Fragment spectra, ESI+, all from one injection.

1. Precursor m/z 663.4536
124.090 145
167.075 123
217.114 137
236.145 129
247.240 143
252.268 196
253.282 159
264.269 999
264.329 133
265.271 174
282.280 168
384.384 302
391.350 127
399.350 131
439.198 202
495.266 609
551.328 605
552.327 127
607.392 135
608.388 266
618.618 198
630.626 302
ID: The ion is C42H64O4P+. A better scan would help confirm this. Some main peaks are unassigned, so the spectrum may be mixed. Eluted at 10.6 min.

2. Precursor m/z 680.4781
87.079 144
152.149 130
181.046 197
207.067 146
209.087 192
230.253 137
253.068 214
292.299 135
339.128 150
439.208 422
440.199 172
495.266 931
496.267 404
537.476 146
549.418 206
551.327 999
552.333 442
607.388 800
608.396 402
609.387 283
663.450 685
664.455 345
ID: [M+NH4]+ of C42H63O4P, probably Tris(2,4-di-tert-butylphenyl)phosphate, CC(C)(C)c1ccc(OP(=O)(Oc2ccc(C(C)(C)C)cc2C(C)(C)C)Oc2ccc(C(C)(C)C)cc2C(C)(C)C)c(C(C)(C)C)c1. Likely class: Organic phosphoric acids and derivatives. (p = 0.73). Eluted at 10.6 min.
Fragment ions: 663.450 C42H64O4P+ (loss of NH3); 608.396 C38H57O4P+•; 607.388 C38H56O4P+ (loss of C4H11N); 551.327 C34H48O4P+; 495.266 C30H40O4P+; 440.199 C25H31NO4P+; 292.299 C20H38N+
Candidates for C42H63O4P [M+NH4]+, with the chance of each: Tris(2,4-di-tert-butylphenyl)phosphate, CC(C)(C)c1ccc(OP(=O)(Oc2ccc(C(C)(C)C)cc2C(C)(C)C)Oc2ccc(C(C)(C)C)cc2C(C)(C)C)c(C(C)(C)C)c1, p=0.73; other, p=0.27

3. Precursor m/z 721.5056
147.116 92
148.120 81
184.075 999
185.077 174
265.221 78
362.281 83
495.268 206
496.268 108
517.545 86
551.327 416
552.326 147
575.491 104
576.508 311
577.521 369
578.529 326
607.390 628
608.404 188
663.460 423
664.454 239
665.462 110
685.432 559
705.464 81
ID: Best ion formula, uncertain: C44H70N2O4P+. This ion alone may not settle the call. (p = 0.83). Eluted at 10.7 min.
Fragment ions: 607.390 C38H56O4P+; 578.529 C40H68NO+; 577.521 C40H67NO+•; 552.326 C33H47NO4P+; 551.327 C34H48O4P+; 495.268 C30H40O4P+; 362.281 C19H41NO3P+; 184.075 C12H10NO+; 147.116 C11H15+

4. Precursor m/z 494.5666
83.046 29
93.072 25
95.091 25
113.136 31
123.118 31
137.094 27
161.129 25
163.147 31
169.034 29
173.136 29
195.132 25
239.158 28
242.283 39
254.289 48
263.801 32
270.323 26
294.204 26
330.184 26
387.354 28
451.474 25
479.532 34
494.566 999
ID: Best ion formula, uncertain: C34H72N+. A better scan would help confirm this. Eluted at 10.8 min.

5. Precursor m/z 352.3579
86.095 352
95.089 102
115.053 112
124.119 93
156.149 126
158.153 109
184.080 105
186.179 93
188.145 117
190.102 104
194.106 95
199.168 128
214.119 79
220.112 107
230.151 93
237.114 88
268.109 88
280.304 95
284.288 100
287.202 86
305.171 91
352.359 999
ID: Best ion formula, uncertain: C23H46NO+. Eluted at 10.9 min.

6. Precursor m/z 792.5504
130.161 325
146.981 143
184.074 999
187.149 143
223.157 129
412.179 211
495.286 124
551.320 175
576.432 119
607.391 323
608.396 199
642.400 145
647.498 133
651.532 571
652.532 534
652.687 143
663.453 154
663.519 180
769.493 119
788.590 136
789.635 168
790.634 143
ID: Best ion formula, uncertain: C45H79NO8P+. Eluted at 11.0 min.

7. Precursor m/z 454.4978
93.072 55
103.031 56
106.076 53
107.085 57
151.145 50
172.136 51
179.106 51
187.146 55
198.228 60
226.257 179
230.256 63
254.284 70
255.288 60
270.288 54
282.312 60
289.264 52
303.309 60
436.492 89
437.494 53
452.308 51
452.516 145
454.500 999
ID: Best ion formula, uncertain: C30H64NO+. A better scan would help confirm this. Eluted at 11.1 min.

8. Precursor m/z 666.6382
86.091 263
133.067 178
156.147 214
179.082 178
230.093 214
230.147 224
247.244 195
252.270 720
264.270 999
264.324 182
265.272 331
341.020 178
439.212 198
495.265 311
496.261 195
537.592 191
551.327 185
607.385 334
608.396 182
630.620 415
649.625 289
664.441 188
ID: Best ion formula, uncertain: C42H84NO4+. Some main peaks are unassigned, so the spectrum may be mixed. Eluted at 11.1 min.

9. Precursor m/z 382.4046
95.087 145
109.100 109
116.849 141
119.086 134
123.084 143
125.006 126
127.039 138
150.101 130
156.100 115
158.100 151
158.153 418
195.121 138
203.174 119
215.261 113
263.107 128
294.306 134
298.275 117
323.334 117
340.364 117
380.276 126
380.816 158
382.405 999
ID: Best ion formula, uncertain: C25H52NO+. Some main peaks are unassigned, so the spectrum may be mixed. Eluted at 11.1 min.

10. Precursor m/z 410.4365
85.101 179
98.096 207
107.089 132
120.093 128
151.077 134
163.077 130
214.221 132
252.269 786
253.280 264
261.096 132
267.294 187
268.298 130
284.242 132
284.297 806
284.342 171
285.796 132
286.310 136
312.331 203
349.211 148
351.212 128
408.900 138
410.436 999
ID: Best ion formula, uncertain: C27H56NO+. Eluted at 11.5 min.

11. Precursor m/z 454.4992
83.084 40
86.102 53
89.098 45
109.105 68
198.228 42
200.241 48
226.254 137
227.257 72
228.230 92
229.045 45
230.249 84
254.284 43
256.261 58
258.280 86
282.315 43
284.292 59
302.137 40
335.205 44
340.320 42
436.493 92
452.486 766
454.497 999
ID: The ion is C30H64NO+. A better scan would help confirm this. Eluted at 11.7 min.

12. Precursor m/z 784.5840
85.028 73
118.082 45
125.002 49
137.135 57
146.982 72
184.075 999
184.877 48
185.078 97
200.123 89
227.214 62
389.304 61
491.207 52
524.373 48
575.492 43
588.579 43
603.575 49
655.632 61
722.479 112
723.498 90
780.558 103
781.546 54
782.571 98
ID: Ion C44H83NO8P+, likely [M+H]+ of C44H82NO8P; structure open. Likely class: Glycerophospholipids. (p = 0.94). Eluted at 11.8 min.
Fragment ions: 524.373 C26H55NO7P+; 389.304 C25H41O3+; 184.075 C12H10NO+; 85.028 C4H5O2+

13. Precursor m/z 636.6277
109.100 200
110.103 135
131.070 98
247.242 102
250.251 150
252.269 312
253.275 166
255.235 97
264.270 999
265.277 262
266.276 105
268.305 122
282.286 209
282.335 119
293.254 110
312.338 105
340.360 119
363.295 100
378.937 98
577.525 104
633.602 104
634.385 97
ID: Ion C41H82NO3+, likely [M+H]+ of C41H81NO3; structure open. Likely class: Sphingolipids. (p = 0.79). Eluted at 11.8 min.
Fragment ions: 264.270 C18H34N+; 252.269 C17H34N+; 250.251 C17H32N+; 247.242 C18H31+; 131.070 C6H11O3+; 109.100 C8H13+

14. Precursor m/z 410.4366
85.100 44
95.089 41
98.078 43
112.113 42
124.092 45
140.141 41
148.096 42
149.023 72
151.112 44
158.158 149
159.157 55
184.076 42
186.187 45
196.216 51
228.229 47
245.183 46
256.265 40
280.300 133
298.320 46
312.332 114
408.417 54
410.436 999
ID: Best ion formula, uncertain: C27H56NO+. A better scan would help confirm this. Eluted at 12.1 min.

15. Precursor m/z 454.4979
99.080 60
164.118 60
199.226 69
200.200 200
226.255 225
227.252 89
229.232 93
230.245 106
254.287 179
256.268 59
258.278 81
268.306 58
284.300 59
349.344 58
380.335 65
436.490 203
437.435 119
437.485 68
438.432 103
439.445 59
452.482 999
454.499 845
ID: Best ion formula, uncertain: C30H64NO+. Eluted at 12.1 min.

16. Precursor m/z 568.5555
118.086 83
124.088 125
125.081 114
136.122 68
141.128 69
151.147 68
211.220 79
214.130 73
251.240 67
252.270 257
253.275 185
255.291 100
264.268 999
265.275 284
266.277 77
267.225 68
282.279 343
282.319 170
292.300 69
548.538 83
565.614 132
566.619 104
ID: Probably Cer 36:1;O2, C36H71NO3, as [M+H]+. The selected precursor is its M+2 isotope peak. (p = 0.73). Eluted at 12.2 min.

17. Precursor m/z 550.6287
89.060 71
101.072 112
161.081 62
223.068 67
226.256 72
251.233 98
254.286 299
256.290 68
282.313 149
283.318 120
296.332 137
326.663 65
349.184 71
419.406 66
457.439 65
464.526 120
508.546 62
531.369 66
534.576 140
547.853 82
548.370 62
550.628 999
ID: Best ion formula, uncertain: C38H80N+. Eluted at 12.3 min.

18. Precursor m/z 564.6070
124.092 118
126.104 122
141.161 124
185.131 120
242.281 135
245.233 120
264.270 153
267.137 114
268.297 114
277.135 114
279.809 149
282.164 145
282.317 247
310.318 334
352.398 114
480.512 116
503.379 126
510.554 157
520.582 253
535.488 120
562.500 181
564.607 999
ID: Best ion formula, uncertain: C38H78NO+. A better scan would help confirm this. Some main peaks are unassigned, so the spectrum may be mixed. Eluted at 12.4 min.

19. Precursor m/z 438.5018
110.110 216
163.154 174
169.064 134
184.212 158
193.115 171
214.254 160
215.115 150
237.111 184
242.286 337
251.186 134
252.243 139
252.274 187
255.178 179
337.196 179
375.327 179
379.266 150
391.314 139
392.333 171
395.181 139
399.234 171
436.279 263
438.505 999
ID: Best ion formula, uncertain: C30H64N+. A better scan would help confirm this. Some main peaks are unassigned, so the spectrum may be mixed. Eluted at 12.6 min.

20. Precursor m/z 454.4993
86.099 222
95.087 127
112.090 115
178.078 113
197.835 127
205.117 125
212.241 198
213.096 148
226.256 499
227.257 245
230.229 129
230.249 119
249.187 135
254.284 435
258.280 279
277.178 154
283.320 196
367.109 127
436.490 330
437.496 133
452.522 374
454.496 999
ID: Best ion formula, uncertain: C30H64NO+. Some main peaks are unassigned, so the spectrum may be mixed. Eluted at 12.7 min.

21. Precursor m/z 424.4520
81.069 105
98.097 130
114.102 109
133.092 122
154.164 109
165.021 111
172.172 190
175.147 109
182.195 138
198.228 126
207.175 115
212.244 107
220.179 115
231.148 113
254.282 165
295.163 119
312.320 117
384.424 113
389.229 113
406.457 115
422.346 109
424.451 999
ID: Best ion formula, uncertain: C28H58NO+. A better scan would help confirm this. Eluted at 12.9 min.

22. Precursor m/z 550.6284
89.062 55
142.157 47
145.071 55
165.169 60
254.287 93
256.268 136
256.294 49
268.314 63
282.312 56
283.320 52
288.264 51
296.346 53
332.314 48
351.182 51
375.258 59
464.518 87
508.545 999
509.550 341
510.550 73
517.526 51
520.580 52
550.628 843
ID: Best ion formula, uncertain: C38H80N+. Some main peaks are unassigned, so the spectrum may be mixed. Eluted at 13.0 min.

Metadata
MS platform: maXis
Run type: blank
Data set: WinCF pH Experiments
